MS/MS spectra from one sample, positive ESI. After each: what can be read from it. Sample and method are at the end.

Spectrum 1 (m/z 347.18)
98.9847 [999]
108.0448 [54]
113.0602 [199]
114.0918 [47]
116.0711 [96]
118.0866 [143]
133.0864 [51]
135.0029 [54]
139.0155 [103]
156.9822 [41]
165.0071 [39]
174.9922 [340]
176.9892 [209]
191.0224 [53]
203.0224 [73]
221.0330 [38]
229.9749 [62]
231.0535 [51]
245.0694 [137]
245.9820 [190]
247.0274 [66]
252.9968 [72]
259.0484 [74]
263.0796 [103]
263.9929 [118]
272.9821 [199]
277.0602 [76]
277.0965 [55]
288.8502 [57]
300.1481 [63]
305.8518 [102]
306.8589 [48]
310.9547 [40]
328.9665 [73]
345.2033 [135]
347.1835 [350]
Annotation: Fragments with one fitting formula: 118.0866 C5H12NO2+, 116.0711 C5H10NO2+, 113.0602 C6H9O2+. No confident formula. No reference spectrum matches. Retention 16.5 min.

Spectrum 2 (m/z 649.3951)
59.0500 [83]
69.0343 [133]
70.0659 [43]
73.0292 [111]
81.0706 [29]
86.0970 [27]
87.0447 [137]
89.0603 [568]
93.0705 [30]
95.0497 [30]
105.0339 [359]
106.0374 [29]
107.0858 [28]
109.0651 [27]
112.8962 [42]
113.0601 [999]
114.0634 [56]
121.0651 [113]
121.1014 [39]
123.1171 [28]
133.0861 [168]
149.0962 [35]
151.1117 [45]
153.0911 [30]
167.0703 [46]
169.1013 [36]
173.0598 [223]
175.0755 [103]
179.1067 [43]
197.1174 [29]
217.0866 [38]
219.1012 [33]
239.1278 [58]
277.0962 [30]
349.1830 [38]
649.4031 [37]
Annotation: Fragments with one fitting formula: 133.0861 C6H13O3+, 113.0601 C6H9O2+, 89.0603 C4H9O2+. Often a marker: 133.0861 (polyethylene glycol unit), 89.0603 (polyethylene glycol unit); isomers are possible. No confident formula. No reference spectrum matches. Retention 16.5 min.

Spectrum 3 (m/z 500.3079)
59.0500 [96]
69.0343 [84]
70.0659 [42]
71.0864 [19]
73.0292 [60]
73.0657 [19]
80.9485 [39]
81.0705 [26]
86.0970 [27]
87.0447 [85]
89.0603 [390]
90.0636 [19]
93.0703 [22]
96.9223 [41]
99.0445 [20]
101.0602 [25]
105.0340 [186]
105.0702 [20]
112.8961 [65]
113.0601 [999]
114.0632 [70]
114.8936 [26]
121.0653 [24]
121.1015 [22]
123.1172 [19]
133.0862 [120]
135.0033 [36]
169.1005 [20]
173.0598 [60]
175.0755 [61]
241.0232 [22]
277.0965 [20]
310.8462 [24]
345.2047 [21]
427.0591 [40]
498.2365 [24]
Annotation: Fragments with one fitting formula: 133.0862 C6H13O3+, 113.0601 C6H9O2+, 89.0603 C4H9O2+. Often a marker: 89.0603 (polyethylene glycol unit); isomers are possible. No confident formula. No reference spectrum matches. Retention 16.5 min.

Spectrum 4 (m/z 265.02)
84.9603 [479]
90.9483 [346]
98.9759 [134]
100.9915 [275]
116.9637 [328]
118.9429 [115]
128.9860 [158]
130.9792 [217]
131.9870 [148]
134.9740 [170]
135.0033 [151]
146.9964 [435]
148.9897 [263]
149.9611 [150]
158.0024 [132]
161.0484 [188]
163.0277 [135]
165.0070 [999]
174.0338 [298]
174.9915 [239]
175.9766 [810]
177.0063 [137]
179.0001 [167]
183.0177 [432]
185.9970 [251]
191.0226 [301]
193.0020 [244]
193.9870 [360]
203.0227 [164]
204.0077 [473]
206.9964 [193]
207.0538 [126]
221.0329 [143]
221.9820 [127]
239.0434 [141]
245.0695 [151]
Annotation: Likely metal adduct ion. Retention 16.5 min.

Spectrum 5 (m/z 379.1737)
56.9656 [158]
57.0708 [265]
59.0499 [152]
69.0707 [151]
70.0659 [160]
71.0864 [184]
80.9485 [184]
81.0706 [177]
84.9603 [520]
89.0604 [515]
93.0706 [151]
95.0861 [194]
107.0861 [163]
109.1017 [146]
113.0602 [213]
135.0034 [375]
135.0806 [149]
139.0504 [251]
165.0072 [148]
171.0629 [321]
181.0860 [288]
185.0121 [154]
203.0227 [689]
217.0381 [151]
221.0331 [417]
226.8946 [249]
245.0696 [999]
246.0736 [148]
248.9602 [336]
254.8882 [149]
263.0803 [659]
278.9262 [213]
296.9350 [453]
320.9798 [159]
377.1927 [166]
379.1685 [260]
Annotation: Fragments with one fitting formula: 139.0504 C6H7N2O2+, 113.0602 C6H9O2+, 89.0604 C4H9O2+. Often a marker: 89.0604 (polyethylene glycol unit); isomers are possible. No confident formula. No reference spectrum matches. Retention 16.5 min.

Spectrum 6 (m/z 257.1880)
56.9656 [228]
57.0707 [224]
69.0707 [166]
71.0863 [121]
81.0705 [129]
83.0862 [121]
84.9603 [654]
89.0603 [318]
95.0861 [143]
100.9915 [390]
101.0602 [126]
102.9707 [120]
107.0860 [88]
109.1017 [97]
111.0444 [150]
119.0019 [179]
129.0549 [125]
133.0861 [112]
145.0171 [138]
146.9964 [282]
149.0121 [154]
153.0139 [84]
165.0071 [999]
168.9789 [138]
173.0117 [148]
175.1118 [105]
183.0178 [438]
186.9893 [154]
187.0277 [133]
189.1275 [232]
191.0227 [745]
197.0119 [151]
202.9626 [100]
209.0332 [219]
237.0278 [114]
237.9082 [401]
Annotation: Fragments with one fitting formula: 111.0444 C6H7O2+, 89.0603 C4H9O2+, 69.0707 C5H9+. Often a marker: 89.0603 (polyethylene glycol unit); isomers are possible. No confident formula. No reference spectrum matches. Retention 16.5 min.

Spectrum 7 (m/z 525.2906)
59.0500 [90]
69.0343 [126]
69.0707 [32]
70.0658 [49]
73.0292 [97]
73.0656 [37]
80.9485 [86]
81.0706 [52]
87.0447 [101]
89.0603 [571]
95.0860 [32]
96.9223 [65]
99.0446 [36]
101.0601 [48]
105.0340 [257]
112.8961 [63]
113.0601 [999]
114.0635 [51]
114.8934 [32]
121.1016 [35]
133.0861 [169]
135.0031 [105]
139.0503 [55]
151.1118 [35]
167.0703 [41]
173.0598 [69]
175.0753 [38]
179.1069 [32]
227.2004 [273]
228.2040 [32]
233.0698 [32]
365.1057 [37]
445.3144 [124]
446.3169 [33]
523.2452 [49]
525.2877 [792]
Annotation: Fragments with one fitting formula: 133.0861 C6H13O3+, 113.0601 C6H9O2+, 89.0603 C4H9O2+. Often a marker: 133.0861 (polyethylene glycol unit), 89.0603 (polyethylene glycol unit); isomers are possible. No confident formula. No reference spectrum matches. Retention 16.5 min.

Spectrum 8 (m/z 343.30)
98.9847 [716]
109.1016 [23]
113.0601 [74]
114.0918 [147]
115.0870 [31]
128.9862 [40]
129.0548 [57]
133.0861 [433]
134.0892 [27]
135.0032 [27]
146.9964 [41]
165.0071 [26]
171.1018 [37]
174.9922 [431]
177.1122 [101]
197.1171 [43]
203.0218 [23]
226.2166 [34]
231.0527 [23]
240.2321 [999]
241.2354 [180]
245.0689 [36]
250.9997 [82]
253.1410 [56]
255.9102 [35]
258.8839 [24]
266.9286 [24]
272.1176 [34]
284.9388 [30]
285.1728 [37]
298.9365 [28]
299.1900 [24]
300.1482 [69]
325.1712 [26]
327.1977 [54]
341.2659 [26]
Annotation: Fragments with one fitting formula: 133.0861 C6H13O3+, 114.0918 C6H12NO+, 113.0601 C6H9O2+. Often a marker: 133.0861 (polyethylene glycol unit); isomers are possible. No confident formula. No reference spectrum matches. Retention 16.5 min.

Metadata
Organism or sample type: Theonella swinhoei
Instrument: Q Exactive
Preparation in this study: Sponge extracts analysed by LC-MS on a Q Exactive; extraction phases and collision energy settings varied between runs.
Dataset: Theonella swinhoei (white chemotype)
Accession: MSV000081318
